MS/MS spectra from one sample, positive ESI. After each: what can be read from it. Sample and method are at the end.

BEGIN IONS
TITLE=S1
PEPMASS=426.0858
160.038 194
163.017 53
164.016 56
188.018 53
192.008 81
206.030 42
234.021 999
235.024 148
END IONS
Tentative formulas, best first: C18H20NO9S+, score 0.88. If C18H20NO9S+: assigned ions: 234.021 C11H8NO3S+, 206.030 C6H8NO7+, 188.018 C6H6NO6+, 164.016 C8H6NOS+, 160.038 C9H6NO2+. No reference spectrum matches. Retention 3.4 min.

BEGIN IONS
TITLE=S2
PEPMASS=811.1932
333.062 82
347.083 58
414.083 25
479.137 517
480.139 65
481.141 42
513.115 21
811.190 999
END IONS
C33H40NaO22+; most likely C33H40O22 as [M+Na]+. No structure assigned. Retention 3.5 min.

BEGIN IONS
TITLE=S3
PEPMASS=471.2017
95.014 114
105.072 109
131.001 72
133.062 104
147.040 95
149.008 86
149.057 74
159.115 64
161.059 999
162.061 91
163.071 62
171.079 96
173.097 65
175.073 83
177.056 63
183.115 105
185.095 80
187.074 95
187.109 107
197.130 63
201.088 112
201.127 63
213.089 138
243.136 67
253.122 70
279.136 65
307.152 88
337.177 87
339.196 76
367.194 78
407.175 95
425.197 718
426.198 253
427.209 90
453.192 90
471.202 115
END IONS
Neutral losses: CH2O2 to 425.197. No formula scored well. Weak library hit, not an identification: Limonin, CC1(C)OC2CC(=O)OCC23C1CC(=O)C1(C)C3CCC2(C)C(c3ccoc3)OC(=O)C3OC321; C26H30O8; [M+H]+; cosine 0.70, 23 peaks. Retention 3.7 min.

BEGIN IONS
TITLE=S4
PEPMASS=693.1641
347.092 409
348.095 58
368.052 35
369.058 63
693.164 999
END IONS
[M+Na]+ of C29H34O18; a weak lead is COc1cc(-c2oc3cc(O)cc(O)c3c(=O)c2OC2OC(COC3OC(CO)C(O)C(O)C3O)C(O)C(O)C2O)cc(OC)c1O or something close to it. Retention 3.9 min.
Chance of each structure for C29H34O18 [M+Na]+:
COc1cc(-c2oc3cc(O)c(OC)c(O)c3c(=O)c2OC2OC(COC3OC(CO)C(O)C(O)C3O)C(O)C(O)C2O)ccc1O (11%)
COc1cc(-c2oc3cc(O)cc(O)c3c(=O)c2OC2OC(COC3OC(CO)C(O)C(O)C3O)C(O)C(O)C2O)cc(OC)c1O (7%)
something else (82%)
Assigned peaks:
693.164 C29H34NaO18+ (precursor)
369.058 C17H14NaO8+

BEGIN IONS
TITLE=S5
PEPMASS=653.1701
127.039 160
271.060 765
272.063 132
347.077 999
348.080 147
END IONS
[M+H]+ of C29H32O17; a weak lead is COc1cc(-c2oc3c(OC)c(O)cc(O)c3c(=O)c2OC2OC(COC(=O)CC(C)(O)CC(=O)O)C(O)C(O)C2O)ccc1O or something close to it. Retention 4.2 min.
Assigned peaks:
347.077 C17H15O8+
271.060 C15H11O5+
127.039 C6H7O3+

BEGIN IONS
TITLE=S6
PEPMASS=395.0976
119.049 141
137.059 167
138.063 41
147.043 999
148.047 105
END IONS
Tentative composition C18H19O10+. Retention 4.8 min.
Assigned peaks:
147.043 C9H7O2+
137.059 C8H9O2+
119.049 C8H7O+

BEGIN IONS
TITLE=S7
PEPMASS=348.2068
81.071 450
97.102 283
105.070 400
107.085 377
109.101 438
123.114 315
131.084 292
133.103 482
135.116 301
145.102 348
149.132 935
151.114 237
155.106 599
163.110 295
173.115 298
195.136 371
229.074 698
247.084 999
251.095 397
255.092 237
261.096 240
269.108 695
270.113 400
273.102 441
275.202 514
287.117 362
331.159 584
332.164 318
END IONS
Small ions: 149.132 C11H17+, 145.102 C11H13+, 135.116 C10H15+, 109.101 C8H13+, 107.085 C8H11+, 105.070 C8H9+. No formula scored well. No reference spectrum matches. Retention 5.0 min.

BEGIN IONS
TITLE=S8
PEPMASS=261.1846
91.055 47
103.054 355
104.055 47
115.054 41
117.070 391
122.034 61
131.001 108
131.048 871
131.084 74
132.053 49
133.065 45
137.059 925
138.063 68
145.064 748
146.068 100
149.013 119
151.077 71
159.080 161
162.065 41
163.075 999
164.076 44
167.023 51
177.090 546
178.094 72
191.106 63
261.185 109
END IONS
[M+H-H2O]+ of C17H26O3; a weak lead is Paradol, CCCCCCCC(=O)CCc1ccc(O)c(OC)c1 or something close to it. Retention 5.6 min.
Chance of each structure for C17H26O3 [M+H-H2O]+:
Paradol, CCCCCCCC(=O)CCc1ccc(O)c(OC)c1 (50%)
something else (50%)
Assigned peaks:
261.185 C17H25O2+ (precursor)
191.106 C12H15O2+ loss of C5H10
177.090 C11H13O2+ loss of C6H12
163.075 C10H11O2+ loss of C7H14
159.080 C11H11O+
145.064 C10H9O+
137.059 C8H9O2+
133.065 C9H9O+
131.084 C10H11+
131.048 C9H7O+
117.070 C9H9+
115.054 C9H7+
103.054 C8H7+
91.055 C7H7+

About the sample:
Source given for the study: food metagenome
MS platform: maXis
Preparation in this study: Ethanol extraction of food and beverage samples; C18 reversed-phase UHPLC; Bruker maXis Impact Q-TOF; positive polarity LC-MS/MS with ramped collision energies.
Material: food and beverage
Method: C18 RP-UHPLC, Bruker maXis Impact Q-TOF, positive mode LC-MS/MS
Extract: ethanol
Study: Global Foodomics dataset 3500
